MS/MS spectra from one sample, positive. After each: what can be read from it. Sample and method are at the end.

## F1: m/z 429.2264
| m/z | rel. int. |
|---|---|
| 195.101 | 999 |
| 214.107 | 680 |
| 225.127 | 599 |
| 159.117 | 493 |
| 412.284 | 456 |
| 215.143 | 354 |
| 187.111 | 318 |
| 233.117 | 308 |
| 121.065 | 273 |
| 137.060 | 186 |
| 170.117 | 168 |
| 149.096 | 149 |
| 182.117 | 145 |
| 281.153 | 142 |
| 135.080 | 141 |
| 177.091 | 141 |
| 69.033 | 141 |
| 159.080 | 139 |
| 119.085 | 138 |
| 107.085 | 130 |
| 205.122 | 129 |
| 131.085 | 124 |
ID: Tentative composition C25H33O6+. Retention time: 5.7 min.
Peak assignments: 69.033 C4H5O+; 107.085 C8H11+; 119.085 C9H11+; 121.065 C8H9O+; 131.085 C10H11+; 135.080 C9H11O+; 137.060 C8H9O2+; 149.096 C10H13O+; 159.080 C11H11O+; 159.117 C12H15+; 177.091 C11H13O2+; 187.111 C13H15O+; 195.101 C11H15O3+; 205.122 C13H17O2+; 215.143 C15H19O+; 225.127 C16H17O+; 233.117 C14H17O3+ (C11H16O3 lost); 281.153 C19H21O2+ (C6H12O4 lost)

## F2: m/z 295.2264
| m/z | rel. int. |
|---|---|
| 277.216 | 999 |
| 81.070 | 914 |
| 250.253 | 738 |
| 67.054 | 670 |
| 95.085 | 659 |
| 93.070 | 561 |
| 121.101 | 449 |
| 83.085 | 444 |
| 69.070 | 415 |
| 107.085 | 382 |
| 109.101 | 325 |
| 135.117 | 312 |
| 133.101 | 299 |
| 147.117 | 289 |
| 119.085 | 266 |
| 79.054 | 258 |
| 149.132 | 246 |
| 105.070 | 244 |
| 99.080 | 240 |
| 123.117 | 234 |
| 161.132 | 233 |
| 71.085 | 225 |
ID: Ion C18H31O3+, likely [M+H]+ of C18H30O3; structure open. Likely class: Fatty Acyls. Retention time: 5.7 min.
Peak assignments: 67.054 C5H7+; 69.070 C5H9+; 71.085 C5H11+; 79.054 C6H7+; 81.070 C6H9+; 83.085 C6H11+; 93.070 C7H9+; 95.085 C7H11+; 99.080 C6H11O+ (C12H20O2 lost); 105.070 C8H9+ (C10H22O3 lost); 107.085 C8H11+ (C10H20O3 lost); 109.101 C8H13+ (C10H18O3 lost); 119.085 C9H11+ (C9H20O3 lost); 121.101 C9H13+ (C9H18O3 lost); 123.117 C9H15+ (C9H16O3 lost); 133.101 C10H13+ (C8H18O3 lost); 135.117 C10H15+ (C8H16O3 lost); 147.117 C11H15+ (C7H16O3 lost); 149.132 C11H17+ (C7H14O3 lost); 161.132 C12H17+ (C6H14O3 lost); 277.216 C18H29O2+ (H2O lost)

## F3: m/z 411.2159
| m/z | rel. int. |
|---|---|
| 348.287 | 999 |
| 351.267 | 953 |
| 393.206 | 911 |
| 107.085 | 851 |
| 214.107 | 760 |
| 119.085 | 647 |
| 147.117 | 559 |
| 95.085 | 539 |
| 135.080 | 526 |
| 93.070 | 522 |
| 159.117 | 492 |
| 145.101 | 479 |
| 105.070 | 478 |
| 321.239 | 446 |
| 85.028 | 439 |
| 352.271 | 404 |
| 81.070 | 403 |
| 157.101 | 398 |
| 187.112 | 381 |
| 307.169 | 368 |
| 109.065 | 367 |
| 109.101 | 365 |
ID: Tentative composition C25H31O5+. Retention time: 5.7 min.
Peak assignments: 81.070 C6H9+; 85.028 C4H5O2+; 93.070 C7H9+; 95.085 C7H11+; 105.070 C8H9+; 107.085 C8H11+; 109.065 C7H9O+; 109.101 C8H13+; 119.085 C9H11+; 135.080 C9H11O+; 145.101 C11H13+; 147.117 C11H15+; 157.101 C12H13+; 159.117 C12H15+; 187.112 C13H15O+; 307.169 C21H23O2+ (C4H8O3 lost); 393.206 C25H29O4+ (H2O lost)

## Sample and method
Source: Alternaria
MS platform: Q Exactive
Study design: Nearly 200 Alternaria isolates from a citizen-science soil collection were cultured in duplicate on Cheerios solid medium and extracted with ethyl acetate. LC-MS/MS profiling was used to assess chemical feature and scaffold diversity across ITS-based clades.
Time: 3 weeks
Extract: ethyl acetate
Method: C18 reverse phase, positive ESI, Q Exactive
Material: fungal culture extract
Dataset: Chemical and Genetic Fungal Diversity
Tags: LCMS, ALTERNARIA
MassIVE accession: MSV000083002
